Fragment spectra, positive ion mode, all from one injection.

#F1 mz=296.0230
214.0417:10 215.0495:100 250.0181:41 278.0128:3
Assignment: Likely Diclofenac, O=C(O)Cc1ccccc1Nc1c(Cl)cccc1Cl (C14H11Cl2NO2, [M+H]+). Class: Benzene and substituted derivatives. Estimated probability 0.80. Retention 18.6 min.
Ranked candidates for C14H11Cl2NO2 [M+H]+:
- 80% Diclofenac, O=C(O)Cc1ccccc1Nc1c(Cl)cccc1Cl
- 5% 2-[3-amino-2-(2,6-dichlorophenyl)phenyl]acetic acid, Nc1cccc(CC(=O)O)c1-c1c(Cl)cccc1Cl
- 15% not listed
Fragment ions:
- 214.0417: C13H9ClN+ (loss of CH3ClO2)
- 215.0495: C13H10ClN+•
- 250.0181: C13H10Cl2N+ (loss of CH2O2)

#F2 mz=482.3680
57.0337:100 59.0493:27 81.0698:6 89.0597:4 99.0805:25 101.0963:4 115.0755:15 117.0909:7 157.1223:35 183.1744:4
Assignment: Likely formula C24H48O8 ([M+NH4]+, ion C24H52NO8+). Class: Organooxygen compounds. Estimated probability 0.87. Retention 18.6 min.
Ranked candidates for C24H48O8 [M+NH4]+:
- 22% C=CCOCC(C)OCC(C)OCC(C)OCC(C)OCC(C)OCC(C)OCC(C)O (in silico)
- 78% not listed
Fragment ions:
- 57.0337: C3H5O+
- 59.0493: C3H7O+
- 81.0698: C6H9+
- 89.0597: C4H9O2+
- 99.0805: C6H11O+
- 101.0963: C6H13O+
- 115.0755: C6H11O2+
- 117.0909: C6H13O2+
- 157.1223: C9H17O2+
- 183.1744: C12H23O+

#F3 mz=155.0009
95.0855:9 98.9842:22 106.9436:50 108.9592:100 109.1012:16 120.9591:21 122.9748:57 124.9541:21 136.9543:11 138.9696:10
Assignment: Tentative composition C3H7O5S+. Estimated probability 0.66. Retention 18.6 min.
Fragment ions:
- 108.9592: CHO4S+ (loss of C2H6O)
- 120.9591: C2HO4S+ (loss of CH6O)
- 122.9748: C2H3O4S+ (loss of CH4O)
- 124.9541: CHO5S+ (loss of C2H6)
- 138.9696: C2H3O5S+ (loss of CH4)

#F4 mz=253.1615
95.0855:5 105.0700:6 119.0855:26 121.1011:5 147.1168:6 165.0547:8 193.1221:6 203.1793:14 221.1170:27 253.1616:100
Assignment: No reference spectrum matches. No confident formula. By mass alone: 147.1168 C11H15+, 121.1011 C9H13+, 119.0855 C9H11+, 105.0700 C8H9+, 95.0855 C7H11+. Retention 18.6 min.

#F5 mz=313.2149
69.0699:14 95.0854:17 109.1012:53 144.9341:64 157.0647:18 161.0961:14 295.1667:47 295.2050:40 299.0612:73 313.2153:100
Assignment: Tentative composition C21H29O2+. Estimated probability 0.82. Retention 18.6 min.
Fragment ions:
- 69.0699: C5H9+
- 95.0854: C7H11+
- 109.1012: C8H13+
- 157.0647: C11H9O+
- 161.0961: C11H13O+
- 295.2050: C21H27O+ (loss of H2O)
- 313.2153: precursor

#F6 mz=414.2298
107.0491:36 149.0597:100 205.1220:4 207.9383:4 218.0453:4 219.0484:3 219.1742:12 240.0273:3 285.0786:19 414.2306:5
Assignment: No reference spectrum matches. Ranked ion formulas (unconfirmed): C21H36NO5S+ (score 0.62, explains 85%). Top candidate: [M+H]+ of C21H35NO5S. Assuming C21H36NO5S+: main product ions: 285.0786 C13H17O5S+, 219.1742 C15H23O+, 205.1220 C13H17O2+, 149.0597 C9H9O2+, 107.0491 C7H7O+. Retention 18.6 min.

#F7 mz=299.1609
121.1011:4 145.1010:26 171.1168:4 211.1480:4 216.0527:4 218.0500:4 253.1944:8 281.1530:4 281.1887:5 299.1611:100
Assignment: Tentative composition C12H28O6P+. This spectrum alone may not be enough to confirm it. Estimated probability 0.53. Retention 18.6 min.
Ranked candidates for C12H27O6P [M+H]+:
- 38% Bis(2-butoxyethyl) hydrogen phosphate, CCCCOCCOP(=O)(O)OCCOCCCC
- 62% not listed
Fragment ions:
- 121.1011: C9H13+
- 145.1010: C11H13+
- 281.1530: C12H26O5P+ (loss of H2O)
- 299.1611: precursor

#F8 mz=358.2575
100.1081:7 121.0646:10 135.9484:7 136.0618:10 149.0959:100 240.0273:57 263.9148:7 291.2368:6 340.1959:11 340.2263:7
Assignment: Tentative composition C19H36NO5+. A better scan would help confirm this. Estimated probability 0.70. Retention 18.6 min.
Fragment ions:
- 121.0646: C8H9O+
- 149.0959: C10H13O+

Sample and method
Instrument: Q Exactive HF
Run details: extract: solid-phase extraction (HLB disk), acetonitrile/water 10:90; method: LC-HRMS Q Exactive HF, positive mode; material: river surface water; setting: river, Luxembourg monitoring
Project: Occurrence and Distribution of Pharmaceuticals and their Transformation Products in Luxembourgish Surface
